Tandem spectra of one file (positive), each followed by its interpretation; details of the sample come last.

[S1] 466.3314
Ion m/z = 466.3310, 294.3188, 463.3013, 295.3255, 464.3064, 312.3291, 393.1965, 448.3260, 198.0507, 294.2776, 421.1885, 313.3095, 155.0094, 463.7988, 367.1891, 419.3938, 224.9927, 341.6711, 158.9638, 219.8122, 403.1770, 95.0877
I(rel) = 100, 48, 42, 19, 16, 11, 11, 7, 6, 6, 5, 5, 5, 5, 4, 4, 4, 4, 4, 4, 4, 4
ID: Tentative composition C23H49NO6P+. Observed at 312 s.

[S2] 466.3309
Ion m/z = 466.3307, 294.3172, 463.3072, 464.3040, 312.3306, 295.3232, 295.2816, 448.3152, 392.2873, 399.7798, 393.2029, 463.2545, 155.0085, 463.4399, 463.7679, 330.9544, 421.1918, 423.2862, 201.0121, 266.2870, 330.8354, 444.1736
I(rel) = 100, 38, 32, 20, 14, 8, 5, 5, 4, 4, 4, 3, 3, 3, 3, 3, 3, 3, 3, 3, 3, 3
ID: Likely the lipid LPE O-18:1 (C23H48NO6P, [M+H]+). Observed at 313 s.

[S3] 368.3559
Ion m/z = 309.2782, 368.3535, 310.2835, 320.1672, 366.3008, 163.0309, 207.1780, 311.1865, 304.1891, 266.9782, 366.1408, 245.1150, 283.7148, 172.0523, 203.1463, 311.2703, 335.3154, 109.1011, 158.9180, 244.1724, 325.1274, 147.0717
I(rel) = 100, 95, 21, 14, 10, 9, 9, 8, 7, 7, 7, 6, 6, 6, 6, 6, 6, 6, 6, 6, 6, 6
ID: Tentative composition C23H46NO2+. A better scan would help confirm this. Observed at 317 s.

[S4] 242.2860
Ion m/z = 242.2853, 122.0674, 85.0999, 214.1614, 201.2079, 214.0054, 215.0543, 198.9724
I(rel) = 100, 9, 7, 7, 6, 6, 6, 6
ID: Tentative composition C16H36N+. A better scan would help confirm this. Observed at 317 s.

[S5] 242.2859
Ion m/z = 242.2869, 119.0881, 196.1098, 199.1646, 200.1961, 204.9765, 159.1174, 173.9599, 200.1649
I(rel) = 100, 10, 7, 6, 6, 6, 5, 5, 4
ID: Tentative composition C16H36N+. A better scan would help confirm this. Observed at 318 s.

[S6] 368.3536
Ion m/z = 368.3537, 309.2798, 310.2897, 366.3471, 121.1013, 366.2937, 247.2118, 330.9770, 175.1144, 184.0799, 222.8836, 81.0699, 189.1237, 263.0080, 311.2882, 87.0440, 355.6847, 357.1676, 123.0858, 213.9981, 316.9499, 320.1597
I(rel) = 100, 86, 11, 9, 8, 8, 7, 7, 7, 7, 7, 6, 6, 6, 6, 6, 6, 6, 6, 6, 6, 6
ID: Precursor loses C3H9N to 309.2798. Tentative composition C23H46NO2+. Observed at 318 s.

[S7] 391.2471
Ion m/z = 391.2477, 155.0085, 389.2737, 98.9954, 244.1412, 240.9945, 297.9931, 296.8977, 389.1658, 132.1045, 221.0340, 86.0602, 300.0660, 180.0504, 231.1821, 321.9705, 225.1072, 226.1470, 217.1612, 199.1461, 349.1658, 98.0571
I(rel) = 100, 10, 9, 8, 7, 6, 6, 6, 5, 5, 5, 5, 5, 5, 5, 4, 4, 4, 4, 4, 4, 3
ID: Tentative composition C21H36NaO5+. This ion alone may not settle the call. Observed at 322 s.

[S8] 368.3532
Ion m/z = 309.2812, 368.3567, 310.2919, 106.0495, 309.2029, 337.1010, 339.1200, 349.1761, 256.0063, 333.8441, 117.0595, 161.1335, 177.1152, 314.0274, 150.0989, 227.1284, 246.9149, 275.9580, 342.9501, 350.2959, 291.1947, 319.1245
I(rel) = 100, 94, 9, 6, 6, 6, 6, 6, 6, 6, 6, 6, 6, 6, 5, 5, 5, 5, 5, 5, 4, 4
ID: Precursor loses C3H9N to 309.2812. Tentative composition C23H46NO2+. Observed at 322 s.

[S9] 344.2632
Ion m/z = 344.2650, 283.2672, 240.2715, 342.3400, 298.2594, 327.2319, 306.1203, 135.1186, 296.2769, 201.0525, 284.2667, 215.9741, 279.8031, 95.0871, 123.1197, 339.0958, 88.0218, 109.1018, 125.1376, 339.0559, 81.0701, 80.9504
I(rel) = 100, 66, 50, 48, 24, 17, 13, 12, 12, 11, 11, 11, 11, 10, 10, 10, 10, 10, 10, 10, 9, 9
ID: Precursor loses CH2O2 to 298.2594. Small ions: 135.1186 C10H15+, 109.1018 C8H13+, 95.0871 C7H11+. No formula scored well. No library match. Observed at 325 s.

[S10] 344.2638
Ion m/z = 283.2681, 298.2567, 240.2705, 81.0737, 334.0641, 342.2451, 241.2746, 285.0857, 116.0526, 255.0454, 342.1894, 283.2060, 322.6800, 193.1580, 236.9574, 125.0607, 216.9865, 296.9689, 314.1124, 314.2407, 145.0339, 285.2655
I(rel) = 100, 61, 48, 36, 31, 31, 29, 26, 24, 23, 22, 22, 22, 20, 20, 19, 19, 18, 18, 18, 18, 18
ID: No formula scored well. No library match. Observed at 327 s.

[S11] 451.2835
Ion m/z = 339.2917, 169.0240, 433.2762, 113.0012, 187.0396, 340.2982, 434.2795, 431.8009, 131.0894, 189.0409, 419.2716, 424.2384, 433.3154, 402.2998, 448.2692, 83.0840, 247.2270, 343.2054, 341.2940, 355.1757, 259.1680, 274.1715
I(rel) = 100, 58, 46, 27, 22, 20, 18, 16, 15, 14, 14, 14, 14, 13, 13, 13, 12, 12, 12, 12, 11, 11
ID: Precursor loses H2O to 433.2762. Tentative composition C22H44O7P+. Observed at 327 s.

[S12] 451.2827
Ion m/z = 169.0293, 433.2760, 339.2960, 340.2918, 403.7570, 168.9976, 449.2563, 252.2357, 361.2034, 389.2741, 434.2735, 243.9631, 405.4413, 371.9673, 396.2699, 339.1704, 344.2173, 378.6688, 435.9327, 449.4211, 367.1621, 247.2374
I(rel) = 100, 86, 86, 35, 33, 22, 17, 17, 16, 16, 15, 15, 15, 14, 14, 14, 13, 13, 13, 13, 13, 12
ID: Precursor loses H2O to 433.2760. Tentative composition C22H44O7P+. A better scan would help confirm this. Much of the strong signal is not assigned to this ion. Observed at 328 s.

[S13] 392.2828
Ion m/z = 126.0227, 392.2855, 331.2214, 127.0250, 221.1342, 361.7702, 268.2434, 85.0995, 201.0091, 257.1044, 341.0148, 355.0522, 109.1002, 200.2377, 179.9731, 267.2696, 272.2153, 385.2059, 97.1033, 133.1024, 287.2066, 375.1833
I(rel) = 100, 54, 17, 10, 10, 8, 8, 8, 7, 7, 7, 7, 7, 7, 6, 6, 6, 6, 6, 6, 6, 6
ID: [M+H]+ of C20H41NO4S; a weak lead is Tau-C18:0, CCCCCCCCCCCCCCCCCC(=O)NCCS(=O)(=O)O or something close to it. Likely class: Fatty Acyls. Observed at 334 s.
Possible structures for C20H41NO4S [M+H]+ (probability): Tau-C18:0, CCCCCCCCCCCCCCCCCC(=O)NCCS(=O)(=O)O: 51%; something else: 49%

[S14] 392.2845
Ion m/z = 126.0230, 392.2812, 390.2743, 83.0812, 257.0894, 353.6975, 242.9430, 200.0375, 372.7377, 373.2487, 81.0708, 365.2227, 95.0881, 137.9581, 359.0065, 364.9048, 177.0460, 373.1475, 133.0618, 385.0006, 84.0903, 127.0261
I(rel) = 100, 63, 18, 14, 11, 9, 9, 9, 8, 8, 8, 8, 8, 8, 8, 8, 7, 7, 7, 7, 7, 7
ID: [M+H]+ of C20H41NO4S; a weak lead is Tau-C18:0, CCCCCCCCCCCCCCCCCC(=O)NCCS(=O)(=O)O or something close to it. Likely class: Fatty Acyls. Observed at 335 s.
Possible structures for C20H41NO4S [M+H]+ (probability): Tau-C18:0, CCCCCCCCCCCCCCCCCC(=O)NCCS(=O)(=O)O: 51%; something else: 49%

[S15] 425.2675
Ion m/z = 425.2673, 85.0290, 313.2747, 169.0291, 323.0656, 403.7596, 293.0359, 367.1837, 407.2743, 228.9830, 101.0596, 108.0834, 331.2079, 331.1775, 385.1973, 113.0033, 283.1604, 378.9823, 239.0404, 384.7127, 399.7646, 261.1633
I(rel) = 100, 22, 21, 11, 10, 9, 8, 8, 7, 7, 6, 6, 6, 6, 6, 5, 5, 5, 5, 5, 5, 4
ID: Tentative composition C20H42O7P+. A better scan would help confirm this. Observed at 339 s.

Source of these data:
Source: Mus musculus
Acquired on: maXis
Treatment: poly I:C, no Streptococcus
Material: fetal brain
Data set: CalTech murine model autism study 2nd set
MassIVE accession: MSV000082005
